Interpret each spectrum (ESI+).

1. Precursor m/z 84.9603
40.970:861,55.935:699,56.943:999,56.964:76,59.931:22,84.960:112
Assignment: Likely inorganic or metal-containing ion. (p = 0.80).

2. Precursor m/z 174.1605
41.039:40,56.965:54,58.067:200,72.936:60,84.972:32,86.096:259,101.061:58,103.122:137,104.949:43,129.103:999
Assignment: Ion formula probably C8H20N3O+. The call may need more than this one scan. (p = 0.84).
Peaks: 41.039 C3H5+; 86.096 C5H12N+ (loss of C3H8N2O); 129.103 C6H13N2O+ (loss of C2H7N)
Structure candidates for C8H19N3O [M+H]+, most likely first: 1-[3-(dimethylamino)propyl]-3-ethylurea, CCNC(=O)NCCCN(C)C: 14%; something else: 86%

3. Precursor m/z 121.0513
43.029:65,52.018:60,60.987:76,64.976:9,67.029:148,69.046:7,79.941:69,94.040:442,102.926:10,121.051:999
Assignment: [M+H]+ of C5H4N4, probably Purine, c1ncc2nc[nH]c2n1. Likely class: Diazines. (p = 0.80).
Peaks: 52.018 C3H2N+ (loss of C2H3N3); 67.029 C3H3N2+ (loss of C2H2N2); 94.040 C4H4N3+ (loss of HCN); 121.051 precursor
Structure candidates for C5H4N4 [M+H]+, most likely first: Purine, c1ncc2nc[nH]c2n1: 80%; 4-aminopyrimidine-5-carbonitrile, N#Cc1cncnc1N: 4%; 1H-pyrrolo[2,3-d]imidazol-5-imine, N=C1C=c2[nH]cnc2=N1: 3%; something else: 13%

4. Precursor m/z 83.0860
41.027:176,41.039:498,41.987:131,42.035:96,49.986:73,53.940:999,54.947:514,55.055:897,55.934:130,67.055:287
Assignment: Ion formula probably C6H11+. The call may need more than this one scan.

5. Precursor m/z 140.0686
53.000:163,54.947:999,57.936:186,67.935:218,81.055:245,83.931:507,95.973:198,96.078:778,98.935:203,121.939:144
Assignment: Ion formula probably C5H11NNaO2+. The call may need more than this one scan. Much of the strong signal is not assigned to this ion.

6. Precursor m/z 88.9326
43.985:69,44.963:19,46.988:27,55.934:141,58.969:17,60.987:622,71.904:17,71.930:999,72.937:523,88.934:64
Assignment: Likely inorganic or metal-containing ion. (p = 0.80).

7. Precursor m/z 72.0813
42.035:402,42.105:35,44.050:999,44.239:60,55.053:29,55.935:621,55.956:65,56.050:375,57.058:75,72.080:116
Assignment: The ion is C4H10N+. May be an in-source fragment. (p = 0.98).
Peaks: 44.050 C2H6N+ (loss of C2H4); 56.050 C3H6N+ (loss of CH4); 72.080 precursor

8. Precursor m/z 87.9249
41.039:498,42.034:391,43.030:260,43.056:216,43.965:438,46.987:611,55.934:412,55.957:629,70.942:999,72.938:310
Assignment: Likely inorganic or metal-containing ion. (p = 0.80).

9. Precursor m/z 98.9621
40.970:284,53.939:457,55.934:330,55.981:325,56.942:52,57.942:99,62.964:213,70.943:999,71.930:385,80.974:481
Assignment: Likely inorganic or metal-containing ion. (p = 0.80).

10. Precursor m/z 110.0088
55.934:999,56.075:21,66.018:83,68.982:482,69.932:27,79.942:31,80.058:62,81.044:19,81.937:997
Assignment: Likely inorganic or metal-containing ion. (p = 0.80).

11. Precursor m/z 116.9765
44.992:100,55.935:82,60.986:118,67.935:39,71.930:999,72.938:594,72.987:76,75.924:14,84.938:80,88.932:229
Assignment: Likely inorganic or metal-containing ion. (p = 0.80).

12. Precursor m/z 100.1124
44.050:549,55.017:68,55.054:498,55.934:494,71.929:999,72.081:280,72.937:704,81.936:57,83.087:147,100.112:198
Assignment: Likely formula C6H13N ([M+H]+, ion C6H14N+). Much of the strong signal is not assigned to this ion.

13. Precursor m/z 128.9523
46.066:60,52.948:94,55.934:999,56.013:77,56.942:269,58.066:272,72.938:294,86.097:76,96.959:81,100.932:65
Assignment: Likely inorganic or metal-containing ion. (p = 0.80).

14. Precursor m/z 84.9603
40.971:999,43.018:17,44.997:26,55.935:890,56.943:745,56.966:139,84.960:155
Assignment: Likely inorganic or metal-containing ion. (p = 0.80).

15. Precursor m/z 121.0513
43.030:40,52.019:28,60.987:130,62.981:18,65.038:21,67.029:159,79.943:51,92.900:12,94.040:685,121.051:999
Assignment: [M+H]+ of C5H4N4, probably Purine, c1ncc2nc[nH]c2n1. (p = 0.80).
Peaks: 52.019 C3H2N+ (loss of C2H3N3); 67.029 C3H3N2+ (loss of C2H2N2); 94.040 C4H4N3+ (loss of HCN); 121.051 precursor
Structure candidates for C5H4N4 [M+H]+, most likely first: Purine, c1ncc2nc[nH]c2n1: 80%; 4-aminopyrimidine-5-carbonitrile, N#Cc1cncnc1N: 4%; 1H-pyrrolo[2,3-d]imidazol-5-imine, N=C1C=c2[nH]cnc2=N1: 3%; something else: 13%

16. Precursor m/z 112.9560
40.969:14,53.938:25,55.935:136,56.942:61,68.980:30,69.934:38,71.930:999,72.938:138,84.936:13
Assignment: Likely inorganic or metal-containing ion. (p = 0.80).

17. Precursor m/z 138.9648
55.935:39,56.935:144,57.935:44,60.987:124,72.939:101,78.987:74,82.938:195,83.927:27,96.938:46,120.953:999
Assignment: Likely inorganic or metal-containing ion. (p = 0.80).

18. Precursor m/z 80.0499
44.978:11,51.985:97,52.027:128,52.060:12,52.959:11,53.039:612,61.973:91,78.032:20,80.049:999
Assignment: Mass differences fit HCN to 53.039. Low-mass fragments fit 53.039 C4H5+. Formula candidates: C5H6N+ (35% of fragment height). If right, neutral C5H5N, [M+H]+. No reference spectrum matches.

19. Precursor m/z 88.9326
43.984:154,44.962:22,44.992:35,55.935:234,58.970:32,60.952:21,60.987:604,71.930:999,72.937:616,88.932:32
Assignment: Likely inorganic or metal-containing ion. (p = 0.80).

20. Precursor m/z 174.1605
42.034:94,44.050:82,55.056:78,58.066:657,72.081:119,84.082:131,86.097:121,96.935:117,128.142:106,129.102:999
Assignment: Ion formula probably C8H20N3O+. (p = 0.69).
Peaks: 42.034 C2H4N+; 44.050 C2H6N+; 58.066 C3H8N+; 72.081 C4H10N+; 84.082 C5H10N+ (loss of C3H10N2O); 86.097 C5H12N+ (loss of C3H8N2O); 129.102 C6H13N2O+ (loss of C2H7N)

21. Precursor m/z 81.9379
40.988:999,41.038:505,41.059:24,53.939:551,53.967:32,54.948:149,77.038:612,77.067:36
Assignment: No confident formula. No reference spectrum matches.

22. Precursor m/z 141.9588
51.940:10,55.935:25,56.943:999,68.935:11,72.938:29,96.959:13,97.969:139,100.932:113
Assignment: Likely inorganic or metal-containing ion. (p = 0.80).

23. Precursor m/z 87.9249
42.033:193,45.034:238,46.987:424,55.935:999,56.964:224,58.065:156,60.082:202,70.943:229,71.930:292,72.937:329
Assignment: Likely inorganic or metal-containing ion. (p = 0.80).

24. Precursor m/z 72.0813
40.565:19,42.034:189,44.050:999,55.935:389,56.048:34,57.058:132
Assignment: Ion formula probably C4H10N+. (p = 0.59).
Peaks: 42.034 C2H4N+ (loss of C2H6); 44.050 C2H6N+ (loss of C2H4)

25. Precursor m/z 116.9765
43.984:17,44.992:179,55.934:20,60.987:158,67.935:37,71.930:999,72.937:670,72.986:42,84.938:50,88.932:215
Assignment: Likely inorganic or metal-containing ion. (p = 0.80).

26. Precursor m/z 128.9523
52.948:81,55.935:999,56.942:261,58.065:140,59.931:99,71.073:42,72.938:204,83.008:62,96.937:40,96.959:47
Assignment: Likely inorganic or metal-containing ion. (p = 0.80).

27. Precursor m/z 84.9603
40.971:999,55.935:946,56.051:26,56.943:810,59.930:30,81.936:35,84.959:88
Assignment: Likely inorganic or metal-containing ion. (p = 0.80).

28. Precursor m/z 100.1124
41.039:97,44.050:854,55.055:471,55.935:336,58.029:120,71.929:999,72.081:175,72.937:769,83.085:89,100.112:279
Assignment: Ion formula probably C6H14N+. The call may need more than this one scan. Much of the strong signal is not assigned to this ion.

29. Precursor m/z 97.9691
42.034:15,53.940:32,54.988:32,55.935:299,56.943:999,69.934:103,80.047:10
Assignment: Likely inorganic or metal-containing ion. (p = 0.80).

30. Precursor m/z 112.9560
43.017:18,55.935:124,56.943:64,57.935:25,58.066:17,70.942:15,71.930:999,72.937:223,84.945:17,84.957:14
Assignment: Likely inorganic or metal-containing ion. (p = 0.80).

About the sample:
Sample origin: Homo sapiens
MS platform: 6545 Q-TOF LC/MS
Dose: 30 uL injection
Title: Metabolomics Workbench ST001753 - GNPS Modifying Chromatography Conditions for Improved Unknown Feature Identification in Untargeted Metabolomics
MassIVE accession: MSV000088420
